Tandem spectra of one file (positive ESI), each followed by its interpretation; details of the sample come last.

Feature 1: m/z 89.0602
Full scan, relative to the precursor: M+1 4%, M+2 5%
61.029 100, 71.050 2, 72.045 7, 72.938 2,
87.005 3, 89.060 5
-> Likely formula C4H8O2 ([M+H]+, ion C4H9O2+). Eluted at 9.1 min. Energy setting: 55.
Ranked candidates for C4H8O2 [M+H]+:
- Ethyl acetate, CCOC(C)=O, p=0.41
- 2-methoxy-3-methyloxirane, COC1OC1C, p=0.05
- 2-methyloxetan-2-ol, CC1(O)CCO1, p=0.04
- other, p=0.50
Peaks:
- 61.029 C2H5O2+ loss of C2H4
- 89.060 precursor

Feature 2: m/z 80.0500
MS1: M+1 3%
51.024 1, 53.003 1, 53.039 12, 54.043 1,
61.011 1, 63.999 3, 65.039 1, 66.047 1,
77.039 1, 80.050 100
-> Precursor loses HCN to 53.039. Eluted at 9.1 min. Energy setting: 55.

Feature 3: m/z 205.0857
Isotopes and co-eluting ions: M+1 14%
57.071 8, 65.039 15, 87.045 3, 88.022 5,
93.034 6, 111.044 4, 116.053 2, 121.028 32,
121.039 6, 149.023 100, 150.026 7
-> Likely Monobutyl phthalate, CCCCOC(=O)c1ccccc1C(=O)O or a close isomer (C12H14O4, [M+H-H2O]+). Class: Benzene and substituted derivatives. Eluted at 9.2 min. Energy setting: 55.
Ranked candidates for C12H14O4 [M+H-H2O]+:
- Monobutyl phthalate, CCCCOC(=O)c1ccccc1C(=O)O, p=0.45
- other, p=0.55
Peaks:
- 57.071 C4H9+
- 65.039 C5H5+
- 93.034 C6H5O+
- 121.028 C7H5O2+ loss of C5H8O
- 149.023 C8H5O3+ loss of C4H8

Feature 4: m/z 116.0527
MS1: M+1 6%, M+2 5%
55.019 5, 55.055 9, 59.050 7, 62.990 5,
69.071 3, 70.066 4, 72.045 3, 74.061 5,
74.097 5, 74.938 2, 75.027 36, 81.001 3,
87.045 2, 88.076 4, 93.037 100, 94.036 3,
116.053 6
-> Ion formula probably C5H10NS+. Much of the strong signal is not assigned to this ion. Eluted at 9.2 min. Energy setting: 55.

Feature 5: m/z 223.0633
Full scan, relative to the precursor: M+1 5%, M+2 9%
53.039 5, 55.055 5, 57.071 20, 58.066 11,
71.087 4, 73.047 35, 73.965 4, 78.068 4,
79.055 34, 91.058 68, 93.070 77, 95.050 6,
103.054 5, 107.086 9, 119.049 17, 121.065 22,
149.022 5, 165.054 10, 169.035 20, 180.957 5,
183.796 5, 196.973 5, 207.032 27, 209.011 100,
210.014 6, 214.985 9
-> Small ions: 121.065 C8H9O+, 107.086 C8H11+, 95.050 C6H7O+, 93.070 C7H9+. Eluted at 9.2 min. Energy setting: 55.

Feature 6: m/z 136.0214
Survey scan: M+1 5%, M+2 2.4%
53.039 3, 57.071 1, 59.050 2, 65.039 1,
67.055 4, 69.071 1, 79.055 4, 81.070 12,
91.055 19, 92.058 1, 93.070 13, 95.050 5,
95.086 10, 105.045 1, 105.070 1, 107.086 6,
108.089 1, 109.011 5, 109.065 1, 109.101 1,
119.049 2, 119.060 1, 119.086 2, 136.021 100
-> Ion formula probably C7H6NS+. Eluted at 9.3 min. Energy setting: 55.

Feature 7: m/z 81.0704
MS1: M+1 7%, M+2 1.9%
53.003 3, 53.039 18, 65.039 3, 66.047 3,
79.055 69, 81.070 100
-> Precursor loses C2H4 to 53.039. Small ions: 79.055 C6H7+. Eluted at 9.3 min. Energy setting: 55.

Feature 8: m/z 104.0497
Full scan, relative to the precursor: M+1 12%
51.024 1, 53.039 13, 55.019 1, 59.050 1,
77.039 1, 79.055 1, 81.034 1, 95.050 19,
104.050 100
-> The ion is C7H6N+. Eluted at 9.3 min. Energy setting: 55.

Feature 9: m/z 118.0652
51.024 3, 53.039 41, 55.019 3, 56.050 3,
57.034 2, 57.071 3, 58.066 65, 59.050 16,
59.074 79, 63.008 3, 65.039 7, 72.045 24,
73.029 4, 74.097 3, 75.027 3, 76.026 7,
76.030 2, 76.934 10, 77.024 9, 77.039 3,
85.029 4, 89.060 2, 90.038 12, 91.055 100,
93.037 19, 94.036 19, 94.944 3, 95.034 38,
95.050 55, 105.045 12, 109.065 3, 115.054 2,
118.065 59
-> Ion formula probably C8H8N+. The spectrum may be mixed. Eluted at 9.4 min. Energy setting: 55.

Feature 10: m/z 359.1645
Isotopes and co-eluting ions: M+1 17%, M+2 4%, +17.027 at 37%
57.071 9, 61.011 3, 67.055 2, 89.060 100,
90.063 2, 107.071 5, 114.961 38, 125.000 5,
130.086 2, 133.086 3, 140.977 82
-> Candidate ion formulas, none certain: C19H28NaO3S+ 0.16. Small ions: 107.071 C4H11O3+, 89.060 C4H9O2+. Eluted at 9.4 min. Energy setting: 55.

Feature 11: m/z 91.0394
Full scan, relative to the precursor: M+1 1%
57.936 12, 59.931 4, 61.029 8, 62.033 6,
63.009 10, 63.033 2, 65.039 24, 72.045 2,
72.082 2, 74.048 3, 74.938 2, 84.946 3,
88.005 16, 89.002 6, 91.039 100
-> Precursor loses C2H4 to 63.009, CH2O to 61.029. Eluted at 9.5 min. Energy setting: 55.

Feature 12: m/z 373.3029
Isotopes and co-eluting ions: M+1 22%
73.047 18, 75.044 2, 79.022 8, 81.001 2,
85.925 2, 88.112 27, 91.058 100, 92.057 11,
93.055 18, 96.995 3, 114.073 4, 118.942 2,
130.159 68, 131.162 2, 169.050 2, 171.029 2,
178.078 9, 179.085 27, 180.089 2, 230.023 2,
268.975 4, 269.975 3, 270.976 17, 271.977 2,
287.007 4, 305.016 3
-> Small ions: 130.159 C8H20N+, 93.055 C3H9O3+, 88.112 C5H14N+. Eluted at 9.6 min. Energy setting: 55.

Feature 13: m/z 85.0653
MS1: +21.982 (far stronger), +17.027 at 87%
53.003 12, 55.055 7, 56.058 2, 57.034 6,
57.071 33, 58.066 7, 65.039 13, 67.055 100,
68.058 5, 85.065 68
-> Precursor loses H2O to 67.055, CO to 57.071. Eluted at 9.6 min. Energy setting: 55.

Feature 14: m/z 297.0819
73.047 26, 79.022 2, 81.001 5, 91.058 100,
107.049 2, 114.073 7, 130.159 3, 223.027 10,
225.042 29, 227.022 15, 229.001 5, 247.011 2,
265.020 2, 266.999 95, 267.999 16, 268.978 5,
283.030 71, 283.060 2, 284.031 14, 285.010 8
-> Likely siloxane background ion. Eluted at 9.7 min. Energy setting: 55.

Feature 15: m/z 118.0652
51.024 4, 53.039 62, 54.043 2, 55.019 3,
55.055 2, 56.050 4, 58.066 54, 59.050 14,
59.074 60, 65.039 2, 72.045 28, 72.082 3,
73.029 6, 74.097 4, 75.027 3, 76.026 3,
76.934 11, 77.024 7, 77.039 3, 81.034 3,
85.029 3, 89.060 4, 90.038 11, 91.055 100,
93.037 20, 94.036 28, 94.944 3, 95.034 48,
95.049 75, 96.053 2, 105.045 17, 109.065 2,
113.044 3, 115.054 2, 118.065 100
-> Ion formula probably C8H8N+. The spectrum may be mixed. Eluted at 9.8 min. Energy setting: 55.

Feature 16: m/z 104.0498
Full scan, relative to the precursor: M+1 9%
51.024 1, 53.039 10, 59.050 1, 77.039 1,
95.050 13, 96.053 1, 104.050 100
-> The ion is C7H6N+. Eluted at 9.8 min. Energy setting: 55.

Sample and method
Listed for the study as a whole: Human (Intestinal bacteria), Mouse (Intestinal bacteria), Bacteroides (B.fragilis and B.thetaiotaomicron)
Mass spectrometer: Thermo Q-Exactive HF
Method: Fmoc-derivatization-LC-HRMS
Material: culture medium supernatant
Treatment: 13C-labelled inulin tracer
Time: 24 h
Title: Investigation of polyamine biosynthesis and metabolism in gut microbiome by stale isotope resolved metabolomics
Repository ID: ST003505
